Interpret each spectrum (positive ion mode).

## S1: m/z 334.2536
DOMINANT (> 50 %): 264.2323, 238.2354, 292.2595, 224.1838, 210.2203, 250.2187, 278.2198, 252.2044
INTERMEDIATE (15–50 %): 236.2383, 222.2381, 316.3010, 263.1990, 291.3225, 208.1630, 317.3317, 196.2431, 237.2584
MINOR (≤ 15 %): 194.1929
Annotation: The ion is C24H32N+. A better scan would help confirm this. Much of the strong signal is not assigned to this ion. It comes off at 778 s.

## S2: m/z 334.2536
DOMINANT (> 50 %): 334.2534 [C24H32N+ precursor]
MINOR (≤ 15 %): 278.1908 [C20H24N+ loss of C4H8], 264.1754 [C19H22N+ loss of C5H10], 238.1598 [C17H20N+ loss of C7H12], 292.2078, 224.1440 [C16H18N+], 250.1585 [C18H20N+ loss of C6H12], 210.1287 [C15H16N+], 252.1749 [C18H22N+ loss of C6H10], 236.1449
Annotation: C24H32N+; most likely C24H31N as [M+H]+. No structure assigned. It comes off at 778 s.

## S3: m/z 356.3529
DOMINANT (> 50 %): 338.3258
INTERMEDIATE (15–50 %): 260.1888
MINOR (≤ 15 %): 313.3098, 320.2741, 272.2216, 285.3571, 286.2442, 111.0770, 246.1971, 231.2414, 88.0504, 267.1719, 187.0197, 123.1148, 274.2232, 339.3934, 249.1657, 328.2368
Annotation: Best ion formula, uncertain: C22H46NO2+. Much of the strong signal is not assigned to this ion. It comes off at 780 s.

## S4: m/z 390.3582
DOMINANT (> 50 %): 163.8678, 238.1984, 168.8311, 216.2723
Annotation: Best ion formula, uncertain: C22H48NO4+. Another ion of the same compound would help confirm this. It comes off at 771 s.

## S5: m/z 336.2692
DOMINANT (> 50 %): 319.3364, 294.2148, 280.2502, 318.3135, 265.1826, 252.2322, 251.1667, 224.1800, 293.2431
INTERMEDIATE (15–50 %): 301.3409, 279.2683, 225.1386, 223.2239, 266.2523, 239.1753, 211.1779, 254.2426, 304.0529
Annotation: Unassigned. It comes off at 775 s.

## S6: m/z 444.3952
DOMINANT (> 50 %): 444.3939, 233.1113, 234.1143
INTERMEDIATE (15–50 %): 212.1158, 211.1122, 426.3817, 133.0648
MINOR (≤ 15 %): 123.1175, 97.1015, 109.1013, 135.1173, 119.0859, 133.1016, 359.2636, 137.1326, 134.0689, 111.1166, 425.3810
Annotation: Fragments with one fitting formula: 137.1326 C10H17+, 135.1173 C10H15+, 133.1016 C10H13+, 123.1175 C9H15+, 119.0859 C9H11+, 111.1166 C8H15+, 109.1013 C8H13+, 97.1015 C7H13+. It comes off at 771 s.

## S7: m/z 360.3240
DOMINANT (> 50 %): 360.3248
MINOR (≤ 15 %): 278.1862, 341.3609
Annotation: Best ion formula, uncertain: C22H43NNaO+. Another ion of the same compound would help confirm this. It comes off at 756 s.

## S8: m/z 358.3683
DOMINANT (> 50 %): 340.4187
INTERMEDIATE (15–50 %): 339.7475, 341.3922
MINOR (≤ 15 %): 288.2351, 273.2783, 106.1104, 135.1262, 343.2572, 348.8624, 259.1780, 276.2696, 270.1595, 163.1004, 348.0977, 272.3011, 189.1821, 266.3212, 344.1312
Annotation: Best ion formula, uncertain: C22H48NO2+. Much of the strong signal is not assigned to this ion. It comes off at 759 s.

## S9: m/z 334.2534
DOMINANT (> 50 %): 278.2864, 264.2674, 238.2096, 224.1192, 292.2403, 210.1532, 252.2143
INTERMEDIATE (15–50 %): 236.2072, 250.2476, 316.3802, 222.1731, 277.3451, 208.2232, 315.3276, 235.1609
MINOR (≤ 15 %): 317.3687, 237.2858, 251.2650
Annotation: The ion is C24H32N+. A better scan would help confirm this. Much of the strong signal is not assigned to this ion. It comes off at 768 s.

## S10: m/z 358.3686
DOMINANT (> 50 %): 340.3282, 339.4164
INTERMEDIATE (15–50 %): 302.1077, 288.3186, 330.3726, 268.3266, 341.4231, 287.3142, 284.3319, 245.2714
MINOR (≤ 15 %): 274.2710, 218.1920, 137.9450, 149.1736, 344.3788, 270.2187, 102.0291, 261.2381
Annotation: Best ion formula, uncertain: C22H48NO2+. Much of the strong signal is not assigned to this ion. It comes off at 780 s.

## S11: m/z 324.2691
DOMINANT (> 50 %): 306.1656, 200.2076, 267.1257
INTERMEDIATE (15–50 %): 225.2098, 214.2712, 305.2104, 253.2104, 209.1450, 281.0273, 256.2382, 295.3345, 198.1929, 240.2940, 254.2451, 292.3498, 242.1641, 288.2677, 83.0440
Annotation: Best ion formula, uncertain: C23H34N+. A better scan would help confirm this. Much of the strong signal is not assigned to this ion. It comes off at 767 s.

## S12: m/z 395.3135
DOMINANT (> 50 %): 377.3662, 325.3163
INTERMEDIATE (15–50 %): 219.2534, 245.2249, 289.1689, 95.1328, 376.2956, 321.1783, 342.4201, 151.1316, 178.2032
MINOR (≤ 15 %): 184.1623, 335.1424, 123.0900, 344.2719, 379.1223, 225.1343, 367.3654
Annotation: The ion is C22H44NaO4+. Another ion of the same compound would help confirm this. Much of the strong signal is not assigned to this ion. It comes off at 771 s.

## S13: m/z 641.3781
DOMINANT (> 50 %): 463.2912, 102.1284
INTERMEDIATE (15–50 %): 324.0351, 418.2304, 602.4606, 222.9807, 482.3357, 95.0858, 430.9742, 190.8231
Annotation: Fragments with one fitting formula: 102.1284 C6H16N+, 95.0858 C7H11+. It comes off at 776 s.

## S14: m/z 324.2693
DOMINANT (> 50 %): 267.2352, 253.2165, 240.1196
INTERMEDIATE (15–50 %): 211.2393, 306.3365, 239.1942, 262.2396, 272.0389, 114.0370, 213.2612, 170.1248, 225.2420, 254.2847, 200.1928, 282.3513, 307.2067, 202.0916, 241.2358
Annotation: Best ion formula, uncertain: C23H34N+. A better scan would help confirm this. Much of the strong signal is not assigned to this ion. It comes off at 777 s.

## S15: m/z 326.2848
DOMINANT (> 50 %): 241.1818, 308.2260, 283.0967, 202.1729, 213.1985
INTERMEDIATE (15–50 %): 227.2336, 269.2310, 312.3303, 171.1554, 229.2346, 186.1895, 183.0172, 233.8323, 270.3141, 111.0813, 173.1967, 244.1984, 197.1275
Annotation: Fragments with one fitting formula: 111.0813 C7H11O+. It comes off at 776 s.

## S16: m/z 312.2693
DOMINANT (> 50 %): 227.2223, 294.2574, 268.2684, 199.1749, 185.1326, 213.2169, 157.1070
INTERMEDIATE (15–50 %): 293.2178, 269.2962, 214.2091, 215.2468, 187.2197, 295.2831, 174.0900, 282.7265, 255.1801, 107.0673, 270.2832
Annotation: Unknown. It comes off at 754 s.

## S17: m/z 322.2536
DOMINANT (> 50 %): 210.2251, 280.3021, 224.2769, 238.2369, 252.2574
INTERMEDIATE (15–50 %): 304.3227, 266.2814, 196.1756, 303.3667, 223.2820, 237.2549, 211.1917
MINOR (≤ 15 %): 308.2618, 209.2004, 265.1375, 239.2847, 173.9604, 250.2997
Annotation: The ion is C23H32N+. A better scan would help confirm this. Much of the strong signal is not assigned to this ion. It comes off at 766 s.

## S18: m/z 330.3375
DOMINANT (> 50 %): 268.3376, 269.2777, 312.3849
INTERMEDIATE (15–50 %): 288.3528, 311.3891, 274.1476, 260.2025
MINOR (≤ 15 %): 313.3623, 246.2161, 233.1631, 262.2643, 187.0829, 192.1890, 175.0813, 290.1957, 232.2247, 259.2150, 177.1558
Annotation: Best ion formula, uncertain: C20H44NO2+. Much of the strong signal is not assigned to this ion. It comes off at 751 s.

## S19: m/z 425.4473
DOMINANT (> 50 %): 105.0701 [C8H9+]
INTERMEDIATE (15–50 %): 407.3298, 339.3517, 106.0735, 95.0854 [C7H11+], 109.1010 [C8H13+], 191.1794 [C14H23+], 167.9939, 121.1010 [C9H13+], 137.1324 [C10H17+], 327.2671, 123.1168 [C9H15+]
MINOR (≤ 15 %): 97.1010 [C7H13+], 199.1490, 256.2534, 111.1166 [C8H15+], 107.0857 [C8H11+], 171.1172
Annotation: Best ion formula, uncertain: C27H57N2O+. A better scan would help confirm this. It comes off at 755 s.

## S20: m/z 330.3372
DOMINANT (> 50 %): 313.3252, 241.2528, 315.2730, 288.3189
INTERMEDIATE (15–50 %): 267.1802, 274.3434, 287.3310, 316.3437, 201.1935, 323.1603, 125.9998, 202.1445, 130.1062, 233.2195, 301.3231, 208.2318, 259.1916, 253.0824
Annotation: Best ion formula, uncertain: C20H44NO2+. Much of the strong signal is not assigned to this ion. It comes off at 759 s.

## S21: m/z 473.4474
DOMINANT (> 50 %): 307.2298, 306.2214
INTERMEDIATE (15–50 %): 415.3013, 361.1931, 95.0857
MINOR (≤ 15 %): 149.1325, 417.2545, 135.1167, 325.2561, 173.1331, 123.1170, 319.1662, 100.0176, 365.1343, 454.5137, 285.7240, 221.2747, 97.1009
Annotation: Fragments with one fitting formula: 173.1331 C13H17+, 149.1325 C11H17+, 135.1167 C10H15+, 123.1170 C9H15+, 97.1009 C7H13+, 95.0857 C7H11+. It comes off at 764 s.

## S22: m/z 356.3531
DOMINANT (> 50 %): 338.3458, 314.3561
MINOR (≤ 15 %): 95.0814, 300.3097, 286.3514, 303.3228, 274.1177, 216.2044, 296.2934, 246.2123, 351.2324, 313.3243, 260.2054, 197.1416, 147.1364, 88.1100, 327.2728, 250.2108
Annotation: Best ion formula, uncertain: C22H46NO2+. It comes off at 752 s.

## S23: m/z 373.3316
DOMINANT (> 50 %): 311.2952 [C20H39O2+ loss of C2H6O2]
MINOR (≤ 15 %): 95.0856 [C7H11+], 109.1007, 97.1008
Annotation: Tentatively 2-(2-hydroxyethoxy)ethyl octadecanoate, CCCCCCCCCCCCCCCCCC(=O)OCCOCCO or a related isomer (C22H44O4, [M+H]+). Likely class: Fatty Acyls. It comes off at 771 s.
Chance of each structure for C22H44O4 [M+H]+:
  2-(2-hydroxyethoxy)ethyl octadecanoate, CCCCCCCCCCCCCCCCCC(=O)OCCOCCO: 60%
  2-(2-hydroxyethoxy)ethyl 16-methylheptadecanoate, CC(C)CCCCCCCCCCCCCCC(=O)OCCOCCO: 6%
  none of these: 34%

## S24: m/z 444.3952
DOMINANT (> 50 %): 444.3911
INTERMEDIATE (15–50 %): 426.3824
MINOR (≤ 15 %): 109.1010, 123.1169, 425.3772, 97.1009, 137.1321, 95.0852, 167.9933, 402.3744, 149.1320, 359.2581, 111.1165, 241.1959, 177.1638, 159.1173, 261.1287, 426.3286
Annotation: Fragments with one fitting formula: 159.1173 C12H15+, 149.1320 C11H17+, 137.1321 C10H17+, 123.1169 C9H15+, 111.1165 C8H15+, 109.1010 C8H13+, 97.1009 C7H13+, 95.0852 C7H11+. It comes off at 763 s.

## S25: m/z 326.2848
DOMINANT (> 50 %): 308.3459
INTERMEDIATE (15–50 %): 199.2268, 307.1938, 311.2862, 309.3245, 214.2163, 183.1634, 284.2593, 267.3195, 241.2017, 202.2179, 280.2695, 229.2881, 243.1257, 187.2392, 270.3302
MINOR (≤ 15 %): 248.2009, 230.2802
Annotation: Not annotated. It comes off at 765 s.

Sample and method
Sample origin: Homo sapiens
MS platform: LTQ Orbitrap Velos
Material: cells
Strain: HEK293T
Treatment: viral protein NSP5 C145A mutant plasmid
Time: 48 h
Project: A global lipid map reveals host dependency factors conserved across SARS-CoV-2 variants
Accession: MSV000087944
